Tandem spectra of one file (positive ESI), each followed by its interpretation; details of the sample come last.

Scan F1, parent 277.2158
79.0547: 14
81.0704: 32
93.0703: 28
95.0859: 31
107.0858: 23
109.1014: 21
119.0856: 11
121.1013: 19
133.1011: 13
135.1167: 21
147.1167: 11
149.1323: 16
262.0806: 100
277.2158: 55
The ion is C18H29O2+. Estimated probability 1.00. RT 294 s.
Peaks: 277.2158 C18H29O2+ precursor; 149.1323 C11H17+; 119.0856 C9H11+; 109.1014 C8H13+; 107.0858 C8H11+; 95.0859 C7H11+; 93.0703 C7H9+; 81.0704 C6H9+; 79.0547 C6H7+

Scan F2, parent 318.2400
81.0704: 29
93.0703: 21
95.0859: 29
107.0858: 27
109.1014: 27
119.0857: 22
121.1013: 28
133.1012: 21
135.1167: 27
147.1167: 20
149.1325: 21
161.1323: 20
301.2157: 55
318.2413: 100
Neutral losses: NH3 to 301.2157. Small ions: 149.1325 C11H17+, 109.1014 C8H13+, 107.0858 C8H11+, 95.0859 C7H11+, 93.0703 C7H9+, 81.0704 C6H9+. Candidate ion formulas, none certain: C18H33NNaO2+ (96% of fragment height). RT 298 s.

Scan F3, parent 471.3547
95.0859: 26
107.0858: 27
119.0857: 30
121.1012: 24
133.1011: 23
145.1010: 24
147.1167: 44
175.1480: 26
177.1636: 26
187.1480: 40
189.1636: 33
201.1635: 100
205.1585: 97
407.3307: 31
Small ions: 119.0857 C9H11+, 107.0858 C8H11+, 95.0859 C7H11+. Candidate ion formulas, none certain: C29H47N2O3+ (100% of fragment height). RT 287 s.

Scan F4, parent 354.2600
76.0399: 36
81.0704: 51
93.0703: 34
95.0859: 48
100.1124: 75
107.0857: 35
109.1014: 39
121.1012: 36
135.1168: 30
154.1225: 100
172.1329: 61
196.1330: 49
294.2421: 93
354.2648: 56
Small ions: 109.1014 C8H13+, 107.0857 C8H11+, 100.1124 C6H14N+, 95.0859 C7H11+, 93.0703 C7H9+, 81.0704 C6H9+, 76.0399 C2H6NO2+. RT 291 s.

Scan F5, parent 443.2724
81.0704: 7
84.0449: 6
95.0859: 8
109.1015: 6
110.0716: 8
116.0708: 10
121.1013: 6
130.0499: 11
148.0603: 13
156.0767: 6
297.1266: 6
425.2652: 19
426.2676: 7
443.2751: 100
Neutral losses: H2O to 425.2652. Small ions: 156.0767 C6H10N3O2+, 130.0499 C5H8NO3+, 116.0708 C5H10NO2+, 109.1015 C8H13+, 95.0859 C7H11+, 84.0449 C4H6NO+, 81.0704 C6H9+. RT 296 s.

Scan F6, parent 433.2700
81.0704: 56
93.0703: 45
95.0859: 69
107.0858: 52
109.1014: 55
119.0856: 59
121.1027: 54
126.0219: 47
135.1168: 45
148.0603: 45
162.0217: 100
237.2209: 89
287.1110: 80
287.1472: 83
Small ions: 119.0856 C9H11+, 109.1014 C8H13+, 107.0858 C8H11+, 95.0859 C7H11+, 93.0703 C7H9+, 81.0704 C6H9+. RT 295 s.

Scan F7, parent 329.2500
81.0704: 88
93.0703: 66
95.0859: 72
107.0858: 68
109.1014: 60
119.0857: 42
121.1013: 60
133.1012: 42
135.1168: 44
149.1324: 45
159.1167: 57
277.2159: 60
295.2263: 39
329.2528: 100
Small ions: 119.0857 C9H11+, 109.1014 C8H13+, 107.0858 C8H11+, 95.0859 C7H11+, 93.0703 C7H9+, 81.0704 C6H9+. Candidate ion formulas, none certain: C19H37O2S+ (86% of fragment height). RT 288 s.

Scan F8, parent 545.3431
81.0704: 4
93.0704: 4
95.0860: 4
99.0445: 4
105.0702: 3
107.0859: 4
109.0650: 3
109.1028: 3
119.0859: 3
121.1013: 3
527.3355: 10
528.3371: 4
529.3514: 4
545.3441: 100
Neutral losses: H2O to 527.3355. Candidate ion formulas, none certain: C27H49N2O9+ (74% of fragment height). The first would be C27H48N2O9 as [M+H]+. Assuming C27H49N2O9+: assigned ions: 527.3355 C27H47N2O8+, 119.0859 C9H11+, 109.0650 C7H9O+, 107.0859 C8H11+, 105.0702 C8H9+, 99.0445 C5H7O2+, 95.0860 C7H11+, 93.0704 C7H9+, 81.0704 C6H9+. RT 286 s.

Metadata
Source given for the study: Homo sapiens
Acquired on: Q Exactive
Preparation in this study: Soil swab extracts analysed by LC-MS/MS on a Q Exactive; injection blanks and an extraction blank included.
Setting: pine forest
Time: 10 days since placement
Health: post rupture
Material: soil beneath corpse left hip
Treatment: corpse decomposition
Project: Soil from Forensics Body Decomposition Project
